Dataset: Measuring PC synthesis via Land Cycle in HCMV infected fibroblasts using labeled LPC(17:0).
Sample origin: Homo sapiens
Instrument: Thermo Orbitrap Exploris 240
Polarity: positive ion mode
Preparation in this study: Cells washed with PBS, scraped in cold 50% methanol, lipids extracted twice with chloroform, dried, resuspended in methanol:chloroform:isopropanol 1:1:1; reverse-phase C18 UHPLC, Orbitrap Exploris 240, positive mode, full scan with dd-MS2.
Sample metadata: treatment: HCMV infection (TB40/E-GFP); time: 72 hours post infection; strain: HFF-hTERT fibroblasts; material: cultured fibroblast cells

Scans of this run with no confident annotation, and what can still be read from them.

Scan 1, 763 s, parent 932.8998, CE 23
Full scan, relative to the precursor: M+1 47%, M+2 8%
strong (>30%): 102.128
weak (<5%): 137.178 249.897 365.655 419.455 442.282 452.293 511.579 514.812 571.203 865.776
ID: Best ion formula, uncertain: C60H118NO5+. Another ion of the same compound would help confirm this.
Assigned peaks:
- 102.128 C6H16N+

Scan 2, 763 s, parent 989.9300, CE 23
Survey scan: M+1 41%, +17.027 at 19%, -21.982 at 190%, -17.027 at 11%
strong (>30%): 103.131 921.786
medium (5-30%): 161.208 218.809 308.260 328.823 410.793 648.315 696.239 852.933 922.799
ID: Best ion formula, uncertain: C63H122NO6+. What was isolated is the M+1 isotope of that ion.

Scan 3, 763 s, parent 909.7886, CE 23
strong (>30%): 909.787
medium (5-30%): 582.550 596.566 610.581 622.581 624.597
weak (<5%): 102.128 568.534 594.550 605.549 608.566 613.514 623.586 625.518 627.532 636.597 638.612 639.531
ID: Best ion formula, uncertain: C57H106NaO6+. The spectrum may be mixed.

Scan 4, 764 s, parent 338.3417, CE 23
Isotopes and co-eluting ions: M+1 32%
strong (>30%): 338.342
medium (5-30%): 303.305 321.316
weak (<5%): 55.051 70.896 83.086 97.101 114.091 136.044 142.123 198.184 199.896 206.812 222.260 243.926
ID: C22H44NO+; most likely C22H43NO as [M+H]+. No structure assigned.
Assigned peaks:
- 83.086 C6H11+
- 97.101 C7H13+
- 114.091 C6H12NO+
- 142.123 C8H16NO+
- 198.184 C12H24NO+
- 303.305 C22H39+ loss of H2O + NH3
- 321.316 C22H41O+ loss of NH3
- 338.342 C22H44NO+ precursor

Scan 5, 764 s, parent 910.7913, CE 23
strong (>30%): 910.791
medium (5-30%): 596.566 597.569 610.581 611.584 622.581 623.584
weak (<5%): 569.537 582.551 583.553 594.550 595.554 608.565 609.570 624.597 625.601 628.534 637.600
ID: Best ion formula, uncertain: C57H106NaO6+. What was isolated is the M+1 isotope of that ion. The spectrum may be mixed.

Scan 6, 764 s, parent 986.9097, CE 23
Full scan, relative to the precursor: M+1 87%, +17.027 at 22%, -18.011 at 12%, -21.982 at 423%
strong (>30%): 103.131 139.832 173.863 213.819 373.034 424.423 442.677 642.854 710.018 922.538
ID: Best ion formula, uncertain: C63H120NO6+. A better scan would help confirm this. Much of the strong signal is not assigned to this ion.

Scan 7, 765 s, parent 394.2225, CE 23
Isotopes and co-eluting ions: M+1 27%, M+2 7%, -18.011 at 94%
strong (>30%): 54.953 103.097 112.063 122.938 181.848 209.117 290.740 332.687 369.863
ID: Best ion formula, uncertain: C21H32NO6+. A better scan would help confirm this.

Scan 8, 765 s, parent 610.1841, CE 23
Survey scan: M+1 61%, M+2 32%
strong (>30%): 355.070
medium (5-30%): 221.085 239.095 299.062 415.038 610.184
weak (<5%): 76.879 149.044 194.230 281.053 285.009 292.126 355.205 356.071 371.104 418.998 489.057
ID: Reads as siloxane background ion.

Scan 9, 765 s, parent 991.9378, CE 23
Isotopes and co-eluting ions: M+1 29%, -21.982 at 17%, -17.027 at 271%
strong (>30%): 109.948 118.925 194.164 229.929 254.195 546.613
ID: Best ion formula, uncertain: C62H123N2O6+. Another ion of the same compound would help confirm this. Much of the strong signal is not assigned to this ion.

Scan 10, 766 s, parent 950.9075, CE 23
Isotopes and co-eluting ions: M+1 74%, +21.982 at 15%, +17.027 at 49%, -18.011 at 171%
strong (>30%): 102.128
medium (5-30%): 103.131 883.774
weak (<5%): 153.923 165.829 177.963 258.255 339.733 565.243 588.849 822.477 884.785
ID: Best ion formula, uncertain: C60H120NO6+. A better scan would help confirm this.

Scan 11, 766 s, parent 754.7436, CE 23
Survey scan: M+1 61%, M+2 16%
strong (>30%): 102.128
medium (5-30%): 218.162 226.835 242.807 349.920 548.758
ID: Best ion formula, uncertain: C51H96NO2+. Much of the strong signal is not assigned to this ion.

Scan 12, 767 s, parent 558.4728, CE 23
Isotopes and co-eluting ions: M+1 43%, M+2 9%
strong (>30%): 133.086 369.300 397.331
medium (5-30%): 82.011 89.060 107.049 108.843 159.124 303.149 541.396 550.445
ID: Best ion formula, uncertain: C32H64NO6+.
Assigned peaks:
- 107.049 C7H7O+
- 369.300 C22H41O4+
- 397.331 C24H45O4+

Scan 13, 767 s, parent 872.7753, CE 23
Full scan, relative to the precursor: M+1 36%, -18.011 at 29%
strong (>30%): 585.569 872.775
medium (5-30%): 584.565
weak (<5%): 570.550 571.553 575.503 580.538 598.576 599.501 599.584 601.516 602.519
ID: Composition C54H104NaO6+; not identified further. What was isolated is the M+1 isotope of that ion.

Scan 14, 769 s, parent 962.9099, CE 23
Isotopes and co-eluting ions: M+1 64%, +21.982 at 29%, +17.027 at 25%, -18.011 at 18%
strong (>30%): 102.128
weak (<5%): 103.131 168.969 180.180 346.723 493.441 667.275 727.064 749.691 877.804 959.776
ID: Best ion formula, uncertain: C61H120NO6+.

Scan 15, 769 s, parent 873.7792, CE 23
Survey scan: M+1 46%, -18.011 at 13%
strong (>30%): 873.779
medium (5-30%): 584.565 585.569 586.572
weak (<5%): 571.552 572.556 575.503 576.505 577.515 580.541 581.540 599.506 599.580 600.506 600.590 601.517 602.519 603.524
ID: Best ion formula, uncertain: C54H104NaO6+. What was isolated is the M+2 isotope of that ion.

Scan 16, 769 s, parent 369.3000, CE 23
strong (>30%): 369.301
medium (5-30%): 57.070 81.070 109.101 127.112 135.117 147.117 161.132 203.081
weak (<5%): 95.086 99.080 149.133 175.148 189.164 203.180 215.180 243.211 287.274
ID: Best ion formula, uncertain: C22H41O4+. The spectrum may be mixed.
Assigned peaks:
- 57.070 C4H9+
- 81.070 C6H9+
- 95.086 C7H11+
- 99.080 C6H11O+
- 109.101 C8H13+
- 127.112 C8H15O+
- 135.117 C10H15+
- 147.117 C11H15+
- 149.133 C11H17+
- 161.132 C12H17+
- 175.148 C13H19+
- 189.164 C14H21+
- 287.274 C21H35+ loss of CH6O4
- 369.301 C22H41O4+ precursor

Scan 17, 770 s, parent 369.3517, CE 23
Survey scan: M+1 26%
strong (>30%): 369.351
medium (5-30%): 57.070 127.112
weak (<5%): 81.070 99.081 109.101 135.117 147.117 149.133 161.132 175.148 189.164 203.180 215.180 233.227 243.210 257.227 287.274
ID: Composition C27H45+; not identified further.
Assigned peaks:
- 57.070 C4H9+
- 81.070 C6H9+
- 109.101 C8H13+
- 135.117 C10H15+
- 147.117 C11H15+
- 149.133 C11H17+
- 161.132 C12H17+
- 175.148 C13H19+
- 189.164 C14H21+
- 203.180 C15H23+
- 215.180 C16H23+
- 233.227 C17H29+
- 243.210 C18H27+
- 257.227 C19H29+
- 287.274 C21H35+ loss of C6H10
- 369.351 C27H45+ precursor

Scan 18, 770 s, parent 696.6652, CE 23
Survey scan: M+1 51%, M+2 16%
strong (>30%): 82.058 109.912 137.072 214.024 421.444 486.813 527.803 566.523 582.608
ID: Best ion formula, uncertain: C47H86NO2+. A better scan would help confirm this. Much of the strong signal is not assigned to this ion.

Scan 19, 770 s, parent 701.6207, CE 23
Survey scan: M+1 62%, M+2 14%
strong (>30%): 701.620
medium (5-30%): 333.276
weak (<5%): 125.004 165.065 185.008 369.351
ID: Tentatively the lipid CE 20:1 (C47H82O2, [M+Na]+). A better scan would help confirm this.
Assigned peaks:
- 333.276 C20H38NaO2+
- 369.351 C27H45+
- 701.620 C47H82NaO2+ precursor

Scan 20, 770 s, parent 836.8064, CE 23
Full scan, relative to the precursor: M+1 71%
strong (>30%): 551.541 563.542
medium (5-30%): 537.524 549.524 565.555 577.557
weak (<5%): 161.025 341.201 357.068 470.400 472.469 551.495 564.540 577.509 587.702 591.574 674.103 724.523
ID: Composition C53H106NO5+; not identified further. A better scan would help confirm this.

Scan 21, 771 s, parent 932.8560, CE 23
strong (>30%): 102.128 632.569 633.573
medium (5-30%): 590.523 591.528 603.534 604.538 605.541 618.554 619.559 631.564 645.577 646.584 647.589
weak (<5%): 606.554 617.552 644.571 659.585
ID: Best ion formula, uncertain: C59H112NO6+. What was isolated is the M+2 isotope of that ion. The spectrum may be mixed.

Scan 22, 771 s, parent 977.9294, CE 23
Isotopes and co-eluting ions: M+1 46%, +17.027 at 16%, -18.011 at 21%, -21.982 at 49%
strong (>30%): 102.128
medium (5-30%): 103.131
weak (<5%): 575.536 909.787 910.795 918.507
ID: Best ion formula, uncertain: C62H122NO6+. What was isolated is the M+1 isotope of that ion.

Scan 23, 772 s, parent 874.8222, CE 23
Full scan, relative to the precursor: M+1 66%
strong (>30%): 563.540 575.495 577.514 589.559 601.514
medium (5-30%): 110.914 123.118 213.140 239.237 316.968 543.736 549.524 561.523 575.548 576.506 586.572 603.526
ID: Best ion formula, uncertain: C56H108NO5+. Another ion of the same compound would help confirm this.

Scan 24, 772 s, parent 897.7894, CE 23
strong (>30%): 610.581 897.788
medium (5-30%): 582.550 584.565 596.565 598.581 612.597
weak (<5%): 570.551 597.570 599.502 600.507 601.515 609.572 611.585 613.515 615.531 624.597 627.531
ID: Best ion formula, uncertain: C56H106NaO6+. The spectrum may be mixed.

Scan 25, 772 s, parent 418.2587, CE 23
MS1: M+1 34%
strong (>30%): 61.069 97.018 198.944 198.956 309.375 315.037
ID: Best ion formula, uncertain: C24H36NO5+. A better scan would help confirm this. Much of the strong signal is not assigned to this ion.
